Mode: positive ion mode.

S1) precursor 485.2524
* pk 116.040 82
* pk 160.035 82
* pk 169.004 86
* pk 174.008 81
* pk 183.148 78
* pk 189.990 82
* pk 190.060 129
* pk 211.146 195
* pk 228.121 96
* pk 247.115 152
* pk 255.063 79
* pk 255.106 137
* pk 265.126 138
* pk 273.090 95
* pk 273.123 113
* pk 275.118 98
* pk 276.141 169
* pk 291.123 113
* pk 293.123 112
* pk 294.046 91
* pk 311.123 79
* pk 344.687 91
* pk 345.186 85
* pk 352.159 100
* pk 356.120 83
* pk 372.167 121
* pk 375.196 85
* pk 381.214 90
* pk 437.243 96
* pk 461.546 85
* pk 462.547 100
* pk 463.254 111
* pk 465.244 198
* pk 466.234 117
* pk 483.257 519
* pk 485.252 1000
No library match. No formula scored well. Precursor loses HF to 465.244, CH4S to 437.243. Observed at 3.4 min.

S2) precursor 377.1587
* pk 98.971 40
* pk 131.001 44
* pk 172.021 58
* pk 183.033 41
* pk 188.053 46
* pk 197.041 39
* pk 201.061 39
* pk 202.074 55
* pk 203.996 38
* pk 204.989 39
* pk 216.086 1000
* pk 217.086 117
* pk 217.123 38
* pk 218.100 44
* pk 221.920 46
* pk 230.109 44
* pk 231.112 44 "C13H15N2O2+"
* pk 233.010 53
* pk 240.084 38
* pk 242.104 41
* pk 244.153 41
* pk 247.930 42
* pk 252.043 50
* pk 254.024 39
* pk 267.974 41
* pk 268.919 46
* pk 274.939 38
* pk 294.025 47
* pk 295.103 52 "C12H15N4O5+ (loss of C4H6N2)"
* pk 297.101 45
* pk 306.003 46
* pk 316.091 38
* pk 330.196 44
* pk 345.128 145 "C15H17N6O4+ (loss of CH4O)"
* pk 361.102 65
* pk 377.155 671 "C16H21N6O5+ (precursor)"
[M+H]+ of C16H20N6O5; best candidate, uncertain: COC(=O)NC(CCc1c(C)nc2n(C)c3nc[nH]c3c(=O)n12)C(=O)OC. This scan alone may not settle the call. Estimated probability 0.62. Observed at 3.5 min.
Chance of each structure for C16H20N6O5 [M+H]+: 0.62 COC(=O)NC(CCc1c(C)nc2n(C)c3nc[nH]c3c(=O)n12)C(=O)OC | 0.38 not listed

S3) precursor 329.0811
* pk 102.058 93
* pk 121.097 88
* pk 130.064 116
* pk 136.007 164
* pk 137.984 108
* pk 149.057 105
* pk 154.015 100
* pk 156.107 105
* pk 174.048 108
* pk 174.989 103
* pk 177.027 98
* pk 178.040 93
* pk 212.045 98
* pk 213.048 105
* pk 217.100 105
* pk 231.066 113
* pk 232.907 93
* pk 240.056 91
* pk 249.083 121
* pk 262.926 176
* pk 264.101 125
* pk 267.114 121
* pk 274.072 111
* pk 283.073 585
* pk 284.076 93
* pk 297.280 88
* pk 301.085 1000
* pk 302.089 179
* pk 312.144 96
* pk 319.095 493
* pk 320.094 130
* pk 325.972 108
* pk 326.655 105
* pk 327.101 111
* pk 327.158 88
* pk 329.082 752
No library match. No formula scored well. Precursor loses CO to 301.085, CH2O2 to 283.073. Observed at 3.6 min.

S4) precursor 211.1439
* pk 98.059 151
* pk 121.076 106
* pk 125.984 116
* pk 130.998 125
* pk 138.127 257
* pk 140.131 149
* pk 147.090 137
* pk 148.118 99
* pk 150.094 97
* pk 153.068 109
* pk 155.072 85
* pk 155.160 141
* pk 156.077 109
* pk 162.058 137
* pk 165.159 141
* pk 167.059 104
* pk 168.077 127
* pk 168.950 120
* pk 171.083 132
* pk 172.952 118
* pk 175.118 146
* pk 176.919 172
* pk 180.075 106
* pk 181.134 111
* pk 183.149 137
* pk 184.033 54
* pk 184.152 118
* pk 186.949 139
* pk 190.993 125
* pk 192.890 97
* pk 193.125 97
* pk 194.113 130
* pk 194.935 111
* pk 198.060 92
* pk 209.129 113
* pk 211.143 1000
Best ion formula, uncertain: C11H19N2O2+. Observed at 3.6 min.

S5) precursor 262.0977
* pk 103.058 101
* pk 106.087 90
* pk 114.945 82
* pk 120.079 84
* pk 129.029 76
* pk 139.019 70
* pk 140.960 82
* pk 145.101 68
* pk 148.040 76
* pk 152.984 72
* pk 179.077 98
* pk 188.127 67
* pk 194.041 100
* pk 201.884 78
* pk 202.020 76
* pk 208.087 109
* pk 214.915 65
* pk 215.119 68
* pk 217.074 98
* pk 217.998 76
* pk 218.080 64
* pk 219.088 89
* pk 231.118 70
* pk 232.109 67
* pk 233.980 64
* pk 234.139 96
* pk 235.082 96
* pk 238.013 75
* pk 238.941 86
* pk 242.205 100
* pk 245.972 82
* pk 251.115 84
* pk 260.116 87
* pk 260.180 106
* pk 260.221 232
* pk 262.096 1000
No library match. No formula scored well. Precursor loses CH3NO to 217.074. Fragments with one fitting formula: 106.087 C4H12NO2+. Observed at 3.6 min.

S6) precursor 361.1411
* pk 152.072 150
* pk 158.057 136
* pk 185.105 205
* pk 195.110 124
* pk 199.085 185 "C12H11N2O+"
* pk 199.123 187 "C13H15N2+"
* pk 200.094 276
* pk 201.096 163
* pk 208.113 128 "C15H14N+"
* pk 212.097 191
* pk 213.101 626 "C13H13N2O+"
* pk 214.111 224
* pk 215.122 165
* pk 224.084 163
* pk 227.114 228
* pk 228.121 144
* pk 238.095 142
* pk 242.111 132
* pk 246.141 126
* pk 255.110 388
* pk 258.107 156
* pk 265.092 152
* pk 269.127 150 "C16H17N2O2+ (loss of C2H4O4)"
* pk 271.115 246
* pk 273.121 563 "C15H17N2O3+ (loss of C3H4O3)"
* pk 273.975 163
* pk 279.997 169
* pk 283.103 187
* pk 284.110 148 "C13H18NO6+ (loss of C5H3N)"
* pk 287.140 136 "C16H19N2O3+ (loss of C2H2O3)"
* pk 289.172 136
* pk 301.116 354 "C16H17N2O4+ (loss of C2H4O2)"
* pk 302.118 238
* pk 315.128 246
* pk 325.115 195 "C18H17N2O4+ (loss of 2 H2O)"
* pk 361.138 1000 "C18H21N2O6+ (precursor)"
Best ion formula, uncertain: C18H21N2O6+. This scan alone may not settle the call. Estimated probability 0.74. Observed at 3.8 min.

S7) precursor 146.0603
* pk 90.043 96
* pk 104.007 59
* pk 106.003 142
* pk 113.033 103
* pk 117.055 511
* pk 118.064 1000 "C8H8N+ (loss of CO)"
* pk 118.094 105
* pk 118.865 34
* pk 119.068 170
* pk 122.023 49
* pk 124.012 72
* pk 124.136 34
* pk 128.949 109
* pk 131.062 61
* pk 135.100 78
* pk 143.080 53
* pk 144.044 86
* pk 146.059 84 "C9H8NO+ (precursor)"
Ion formula C9H8NO+; adduct and structure open. This scan alone may not settle the call. Estimated probability 0.95. Observed at 3.8 min.

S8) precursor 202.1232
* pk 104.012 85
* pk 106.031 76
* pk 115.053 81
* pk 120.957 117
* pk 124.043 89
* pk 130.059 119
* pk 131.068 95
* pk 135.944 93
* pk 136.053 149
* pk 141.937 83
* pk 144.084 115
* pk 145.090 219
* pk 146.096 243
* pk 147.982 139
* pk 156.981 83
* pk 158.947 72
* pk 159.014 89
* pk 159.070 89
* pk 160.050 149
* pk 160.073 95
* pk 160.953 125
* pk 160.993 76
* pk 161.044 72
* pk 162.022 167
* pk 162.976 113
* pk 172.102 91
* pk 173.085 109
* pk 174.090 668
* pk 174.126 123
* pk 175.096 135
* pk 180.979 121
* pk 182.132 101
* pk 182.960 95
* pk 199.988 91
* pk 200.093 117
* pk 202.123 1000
Best ion formula, uncertain: C13H16NO+. Observed at 3.8 min.

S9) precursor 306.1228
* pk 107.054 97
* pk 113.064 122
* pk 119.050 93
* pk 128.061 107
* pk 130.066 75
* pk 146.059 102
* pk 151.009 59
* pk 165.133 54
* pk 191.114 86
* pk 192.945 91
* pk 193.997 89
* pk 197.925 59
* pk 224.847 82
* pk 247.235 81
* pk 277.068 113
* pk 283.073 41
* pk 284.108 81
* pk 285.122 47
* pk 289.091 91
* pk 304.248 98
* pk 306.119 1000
Ion formula C16H17N3NaO2+; adduct and structure open. Another ion of the same compound would help confirm this. Observed at 4.0 min.

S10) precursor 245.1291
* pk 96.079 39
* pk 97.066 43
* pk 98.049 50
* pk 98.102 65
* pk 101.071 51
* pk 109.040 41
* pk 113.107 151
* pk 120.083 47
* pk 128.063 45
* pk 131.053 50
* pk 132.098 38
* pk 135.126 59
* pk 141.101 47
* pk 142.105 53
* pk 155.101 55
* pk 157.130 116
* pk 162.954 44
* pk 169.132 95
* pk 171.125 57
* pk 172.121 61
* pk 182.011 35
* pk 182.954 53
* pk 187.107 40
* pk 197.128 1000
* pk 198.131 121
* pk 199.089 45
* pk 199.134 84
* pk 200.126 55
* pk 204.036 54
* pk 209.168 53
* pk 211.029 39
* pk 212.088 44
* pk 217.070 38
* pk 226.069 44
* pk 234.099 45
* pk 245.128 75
Best ion formula, uncertain: C14H17N2O2+. This scan alone may not settle the call. Observed at 4.1 min.

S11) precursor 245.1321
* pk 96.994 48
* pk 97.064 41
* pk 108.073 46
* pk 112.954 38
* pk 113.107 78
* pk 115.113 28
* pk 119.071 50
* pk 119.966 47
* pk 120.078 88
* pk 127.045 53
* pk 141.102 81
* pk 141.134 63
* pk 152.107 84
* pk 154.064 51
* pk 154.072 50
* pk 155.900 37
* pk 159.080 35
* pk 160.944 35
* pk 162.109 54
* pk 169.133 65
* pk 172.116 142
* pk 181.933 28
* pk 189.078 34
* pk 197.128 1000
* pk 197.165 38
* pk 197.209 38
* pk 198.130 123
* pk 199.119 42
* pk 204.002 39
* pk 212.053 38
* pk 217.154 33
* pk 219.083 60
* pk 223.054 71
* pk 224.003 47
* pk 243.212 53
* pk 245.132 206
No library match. Formula candidates: C11H21N2O2S+ (score 0.18, explains 67%). Precursor loses CH4S to 197.128. Fragments with one fitting formula: 113.107 C6H13N2+. Observed at 4.1 min.

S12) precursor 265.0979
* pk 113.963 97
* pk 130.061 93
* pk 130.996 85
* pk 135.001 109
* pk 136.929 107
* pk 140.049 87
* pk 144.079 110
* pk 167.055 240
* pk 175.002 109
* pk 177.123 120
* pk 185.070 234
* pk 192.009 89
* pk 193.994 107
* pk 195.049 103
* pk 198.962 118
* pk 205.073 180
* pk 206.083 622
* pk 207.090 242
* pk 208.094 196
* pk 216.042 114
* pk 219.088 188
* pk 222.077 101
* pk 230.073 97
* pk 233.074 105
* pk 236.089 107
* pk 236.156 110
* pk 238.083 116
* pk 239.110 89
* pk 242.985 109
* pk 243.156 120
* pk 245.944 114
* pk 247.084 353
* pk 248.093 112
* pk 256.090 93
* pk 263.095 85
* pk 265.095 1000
Likely formula C16H12N2O2 ([M+H]+, ion C16H13N2O2+). Observed at 4.2 min.

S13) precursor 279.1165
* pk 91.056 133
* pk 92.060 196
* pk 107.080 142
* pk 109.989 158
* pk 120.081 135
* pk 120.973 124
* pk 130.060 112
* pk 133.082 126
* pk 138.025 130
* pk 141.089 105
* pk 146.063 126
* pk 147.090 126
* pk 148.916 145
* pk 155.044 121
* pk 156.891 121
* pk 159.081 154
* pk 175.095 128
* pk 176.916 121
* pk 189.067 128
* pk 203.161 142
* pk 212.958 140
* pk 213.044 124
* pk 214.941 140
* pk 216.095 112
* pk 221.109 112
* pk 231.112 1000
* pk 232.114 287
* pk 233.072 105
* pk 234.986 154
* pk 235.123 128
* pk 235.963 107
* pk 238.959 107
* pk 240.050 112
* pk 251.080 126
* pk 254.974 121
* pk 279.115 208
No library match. Formula candidates: C14H19N2O2S+ (score 0.16, explains 58%). Precursor loses CO2 to 235.123, C2H6O to 233.072, CH4S to 231.112. Observed at 4.3 min.

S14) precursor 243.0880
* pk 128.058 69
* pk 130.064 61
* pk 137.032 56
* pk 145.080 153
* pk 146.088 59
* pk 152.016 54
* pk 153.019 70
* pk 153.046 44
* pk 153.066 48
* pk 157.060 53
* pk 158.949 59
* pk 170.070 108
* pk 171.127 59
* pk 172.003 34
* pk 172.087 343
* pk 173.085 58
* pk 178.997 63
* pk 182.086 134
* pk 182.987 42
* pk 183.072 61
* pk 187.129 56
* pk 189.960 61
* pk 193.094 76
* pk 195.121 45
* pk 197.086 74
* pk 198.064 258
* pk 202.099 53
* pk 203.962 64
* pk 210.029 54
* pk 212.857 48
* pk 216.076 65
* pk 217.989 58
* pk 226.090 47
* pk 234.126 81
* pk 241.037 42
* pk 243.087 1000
[M+H]+ of C12H10N4O2; best candidate, uncertain: lumichrome, Cc1cc2nc3[nH]c(=O)[nH]c(=O)c3nc2cc1C. Observed at 4.3 min.

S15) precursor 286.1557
* pk 111.119 52
* pk 112.986 57
* pk 128.050 55 "C9H6N+"
* pk 130.065 1000 "C9H8N+"
* pk 130.997 77
* pk 131.066 237
* pk 132.080 129 "C9H10N+"
* pk 136.083 63
* pk 144.086 95
* pk 157.103 68
* pk 159.087 127
* pk 159.107 78
* pk 160.098 68
* pk 170.017 56
* pk 174.111 54
* pk 184.103 59
* pk 188.069 62 "C11H10NO2+ (loss of C5H10N2)"
* pk 193.996 56
* pk 197.075 50
* pk 205.195 54
* pk 212.008 125
* pk 213.156 57
* pk 216.915 50
* pk 240.979 61
* pk 242.046 54
* pk 245.074 57
* pk 246.075 58
* pk 253.080 65
* pk 256.932 59
* pk 256.992 59
* pk 258.133 50
* pk 260.935 65
* pk 269.220 61
* pk 284.101 61
* pk 284.292 78
* pk 286.152 198 "C16H20N3O2+ (precursor)"
Likely formula C16H19N3O2 ([M+H]+, ion C16H20N3O2+). This scan alone may not settle the call. Estimated probability 0.77. Observed at 4.3 min.

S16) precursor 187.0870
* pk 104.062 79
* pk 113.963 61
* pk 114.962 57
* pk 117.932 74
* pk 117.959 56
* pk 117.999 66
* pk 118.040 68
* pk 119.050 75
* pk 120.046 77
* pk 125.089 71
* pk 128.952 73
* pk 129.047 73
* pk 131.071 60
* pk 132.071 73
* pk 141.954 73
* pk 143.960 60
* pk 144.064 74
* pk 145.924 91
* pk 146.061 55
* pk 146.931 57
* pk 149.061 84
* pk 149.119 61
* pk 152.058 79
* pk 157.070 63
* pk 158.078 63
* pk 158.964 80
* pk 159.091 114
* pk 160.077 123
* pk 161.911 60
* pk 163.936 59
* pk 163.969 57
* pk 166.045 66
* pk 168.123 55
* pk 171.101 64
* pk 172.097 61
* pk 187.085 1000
Best ion formula, uncertain: C11H11N2O+. Observed at 4.3 min.

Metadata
Sample origin: Actinomyces sp. XH001
Instrument: maXis
Run details: material: biofilm extract
Project: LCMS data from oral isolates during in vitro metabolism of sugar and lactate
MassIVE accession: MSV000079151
